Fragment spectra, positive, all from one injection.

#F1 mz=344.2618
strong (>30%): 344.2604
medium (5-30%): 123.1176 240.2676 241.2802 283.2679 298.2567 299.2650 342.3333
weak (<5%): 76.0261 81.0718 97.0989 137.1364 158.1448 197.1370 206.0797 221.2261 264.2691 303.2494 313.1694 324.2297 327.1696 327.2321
Ion formula probably C19H38NO2S+. A better scan would help confirm this. RT = 521 s

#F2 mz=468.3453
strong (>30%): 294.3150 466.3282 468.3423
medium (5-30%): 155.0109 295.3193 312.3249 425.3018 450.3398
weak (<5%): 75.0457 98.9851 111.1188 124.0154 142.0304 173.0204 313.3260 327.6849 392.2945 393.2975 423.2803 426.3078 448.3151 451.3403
The ion is C23H51NO6P+. RT = 522 s

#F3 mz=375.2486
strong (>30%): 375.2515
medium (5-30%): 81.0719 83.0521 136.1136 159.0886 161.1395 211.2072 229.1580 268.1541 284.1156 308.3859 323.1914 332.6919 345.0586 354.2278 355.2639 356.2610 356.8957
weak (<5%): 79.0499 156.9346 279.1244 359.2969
Ion formula probably C21H36NaO4+. A better scan would help confirm this. RT = 523 s

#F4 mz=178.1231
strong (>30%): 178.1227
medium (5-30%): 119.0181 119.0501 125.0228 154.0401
The ion is C11H16NO+. A better scan would help confirm this. RT = 523 s

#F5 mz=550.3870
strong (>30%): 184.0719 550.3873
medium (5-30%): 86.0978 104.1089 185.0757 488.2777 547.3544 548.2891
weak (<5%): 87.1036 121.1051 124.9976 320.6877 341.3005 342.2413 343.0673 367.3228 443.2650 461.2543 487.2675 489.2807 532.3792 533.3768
The ion is C28H57NO7P+. A better scan would help confirm this. RT = 523 s

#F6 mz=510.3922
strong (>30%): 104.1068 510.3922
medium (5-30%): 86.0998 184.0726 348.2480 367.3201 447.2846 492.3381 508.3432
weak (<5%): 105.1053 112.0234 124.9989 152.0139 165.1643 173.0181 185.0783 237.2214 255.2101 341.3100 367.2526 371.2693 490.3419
Tentatively the lipid LPC O-18:0 (C26H56NO6P, [M+H]+). (p = 0.56). RT = 524 s.
Annotated peaks: m/z 104.1068 C5H14NO+; m/z 124.9989 C2H6O4P+; m/z 165.1643 C12H21+; m/z 184.0726 C5H15NO4P+; m/z 237.2214 C16H29O+; m/z 255.2101 C19H27+; m/z 367.3201 C23H43O3+ (loss of C3H14NO3P); m/z 510.3922 C26H57NO6P+ (precursor)

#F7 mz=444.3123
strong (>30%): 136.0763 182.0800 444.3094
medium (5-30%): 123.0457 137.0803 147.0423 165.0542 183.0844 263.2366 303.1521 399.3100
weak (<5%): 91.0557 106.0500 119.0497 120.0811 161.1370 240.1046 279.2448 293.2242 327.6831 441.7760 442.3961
Ion formula probably C27H42NO4+. A better scan would help confirm this. RT = 525 s

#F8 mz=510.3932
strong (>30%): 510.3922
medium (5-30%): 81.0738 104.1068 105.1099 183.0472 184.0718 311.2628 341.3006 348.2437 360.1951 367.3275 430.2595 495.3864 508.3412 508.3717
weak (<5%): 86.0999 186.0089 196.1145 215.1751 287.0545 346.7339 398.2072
The ion is C26H57NO6P+. A better scan would help confirm this. RT = 527 s

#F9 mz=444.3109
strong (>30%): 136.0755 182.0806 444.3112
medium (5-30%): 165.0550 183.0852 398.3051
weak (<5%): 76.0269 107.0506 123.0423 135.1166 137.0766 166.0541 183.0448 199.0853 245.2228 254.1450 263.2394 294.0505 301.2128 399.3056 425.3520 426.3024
Tentatively the lipid FA 18:2 amide of tyrosine (C27H41NO4, [M+H]+). (p = 0.57). RT = 528 s.
Annotated peaks: m/z 136.0755 C8H10NO+; m/z 165.0550 C9H9O3+; m/z 182.0806 C9H12NO3+; m/z 398.3051 C26H40NO2+ (loss of CH2O2); m/z 444.3112 C27H42NO4+ (precursor)

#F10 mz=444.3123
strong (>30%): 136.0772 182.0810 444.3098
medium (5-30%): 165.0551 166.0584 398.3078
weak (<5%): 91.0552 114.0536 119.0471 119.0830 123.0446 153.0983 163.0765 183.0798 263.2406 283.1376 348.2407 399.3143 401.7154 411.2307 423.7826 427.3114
Tentatively the lipid FA 18:2 amide of tyrosine (C27H41NO4, [M+H]+). A better scan would help confirm this. (p = 0.68). RT = 529 s.
Annotated peaks: m/z 123.0446 C7H7O2+; m/z 165.0551 C9H9O3+; m/z 182.0810 C9H12NO3+; m/z 183.0798 C13H11O+; m/z 444.3098 C27H42NO4+ (precursor)

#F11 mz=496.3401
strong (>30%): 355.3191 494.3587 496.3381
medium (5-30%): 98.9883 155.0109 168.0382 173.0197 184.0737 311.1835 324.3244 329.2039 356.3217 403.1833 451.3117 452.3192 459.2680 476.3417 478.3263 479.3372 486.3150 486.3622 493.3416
The ion is C24H51NO7P+. RT = 530 s

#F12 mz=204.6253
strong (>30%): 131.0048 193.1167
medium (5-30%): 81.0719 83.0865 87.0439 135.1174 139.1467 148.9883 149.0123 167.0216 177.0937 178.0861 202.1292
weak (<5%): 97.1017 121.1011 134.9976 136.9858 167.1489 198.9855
Unknown. RT = 531 s

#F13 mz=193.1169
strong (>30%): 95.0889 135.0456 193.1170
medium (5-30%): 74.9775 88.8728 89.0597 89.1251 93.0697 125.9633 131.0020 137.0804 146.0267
Small ions: 89.0597 C4H9O2+. RT = 533 s

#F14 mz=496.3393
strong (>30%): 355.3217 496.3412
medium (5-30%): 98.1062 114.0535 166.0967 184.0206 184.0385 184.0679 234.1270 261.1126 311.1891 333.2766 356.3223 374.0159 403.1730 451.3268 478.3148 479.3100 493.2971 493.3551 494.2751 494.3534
Ion formula probably C24H51NO7P+. RT = 535 s

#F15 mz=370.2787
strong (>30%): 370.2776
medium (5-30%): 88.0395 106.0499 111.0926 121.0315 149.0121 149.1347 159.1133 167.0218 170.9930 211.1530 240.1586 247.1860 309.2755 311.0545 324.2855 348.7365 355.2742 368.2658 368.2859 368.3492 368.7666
Small ions: 106.0499 C3H8NO3+, 88.0395 C3H6NO2+. RT = 538 s

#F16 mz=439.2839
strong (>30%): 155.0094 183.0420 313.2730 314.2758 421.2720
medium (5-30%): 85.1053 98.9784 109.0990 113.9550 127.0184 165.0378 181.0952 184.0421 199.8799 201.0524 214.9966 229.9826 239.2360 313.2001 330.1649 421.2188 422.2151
Tentatively CCCCCCCCCCCCCCCC(=O)OCC(O)COP(=O)(O)OCC or a related isomer (C21H43O7P, [M+H]+). Likely class: Glycerophospholipids. (p = 0.56). RT = 538 s.
Chance of each structure for C21H43O7P [M+H]+: CCCCCCCCCCCCCCCC(=O)OCC(O)COP(=O)(O)OCC (56%); CCCCCCCCCCCCCCCC(=O)OCC(O)COP(=O)(OC)OC (9%); other (35%)
Annotated peaks: m/z 183.0420 C5H12O5P+; m/z 201.0524 C5H14O6P+; m/z 239.2360 C16H31O+; m/z 313.2730 C19H37O3+ (loss of C2H7O4P); m/z 421.2720 C21H42O6P+ (loss of H2O)

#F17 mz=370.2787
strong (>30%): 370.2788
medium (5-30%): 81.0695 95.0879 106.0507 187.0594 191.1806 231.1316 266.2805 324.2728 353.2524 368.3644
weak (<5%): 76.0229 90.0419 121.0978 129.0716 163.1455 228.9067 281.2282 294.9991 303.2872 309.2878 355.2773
Losses from the precursor: NH3 to 353.2524, CH2O2 to 324.2728. Small ions: 106.0507 C3H8NO3+, 81.0695 C6H9+. RT = 540 s

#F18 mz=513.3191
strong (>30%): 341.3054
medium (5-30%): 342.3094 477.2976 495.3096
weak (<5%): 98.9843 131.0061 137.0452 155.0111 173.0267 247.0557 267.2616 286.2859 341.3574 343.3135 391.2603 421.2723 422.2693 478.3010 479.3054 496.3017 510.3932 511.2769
Probably LPG 18:0, C24H49O9P, as [M+H]+. (p = 0.75). RT = 540 s.
Annotated peaks: m/z 155.0111 C3H8O5P+; m/z 341.3054 C21H41O3+ (loss of C3H9O6P); m/z 477.2976 C24H46O7P+ (loss of 2 H2O); m/z 495.3096 C24H48O8P+ (loss of H2O)

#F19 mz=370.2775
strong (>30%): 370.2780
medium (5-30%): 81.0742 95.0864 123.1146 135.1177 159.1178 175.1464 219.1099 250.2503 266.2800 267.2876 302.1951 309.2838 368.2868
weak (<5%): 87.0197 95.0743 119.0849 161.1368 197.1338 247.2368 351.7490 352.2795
Small ions: 135.1177 C10H15+, 119.0849 C9H11+, 95.0864 C7H11+. RT = 541 s

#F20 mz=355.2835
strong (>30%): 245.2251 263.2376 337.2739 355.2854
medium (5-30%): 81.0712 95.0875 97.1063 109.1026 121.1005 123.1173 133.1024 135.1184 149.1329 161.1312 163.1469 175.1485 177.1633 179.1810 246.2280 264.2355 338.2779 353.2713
Probably MG 18:2, C21H38O4, as [M+H]+. RT = 543 s

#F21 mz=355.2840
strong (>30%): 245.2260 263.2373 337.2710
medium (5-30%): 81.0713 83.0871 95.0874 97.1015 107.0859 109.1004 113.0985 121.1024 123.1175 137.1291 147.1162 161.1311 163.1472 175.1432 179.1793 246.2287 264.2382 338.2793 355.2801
Probably MG 18:2, C21H38O4, as [M+H]+. A better scan would help confirm this. (p = 0.82). RT = 544 s.
Annotated peaks: m/z 97.1015 C7H13+; m/z 107.0859 C8H11+; m/z 109.1004 C8H13+; m/z 123.1175 C9H15+; m/z 147.1162 C11H15+; m/z 179.1793 C13H23+ (loss of C8H16O4); m/z 245.2260 C18H29+ (loss of C3H10O4); m/z 263.2373 C18H31O+ (loss of C3H8O3)

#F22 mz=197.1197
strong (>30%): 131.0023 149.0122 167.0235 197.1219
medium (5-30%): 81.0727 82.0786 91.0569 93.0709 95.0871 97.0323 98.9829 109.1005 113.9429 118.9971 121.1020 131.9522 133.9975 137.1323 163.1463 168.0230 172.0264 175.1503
Small ions: 121.1020 C9H13+. RT = 545 s

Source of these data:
Sample origin: Mus musculus
MS platform: maXis
Study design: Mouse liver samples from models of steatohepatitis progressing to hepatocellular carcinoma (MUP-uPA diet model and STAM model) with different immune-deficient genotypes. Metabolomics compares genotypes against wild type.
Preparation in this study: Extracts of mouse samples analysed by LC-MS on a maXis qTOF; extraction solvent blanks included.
Study: Steatohepatitis progresses to cancer via immunosuppression of HCC
MassIVE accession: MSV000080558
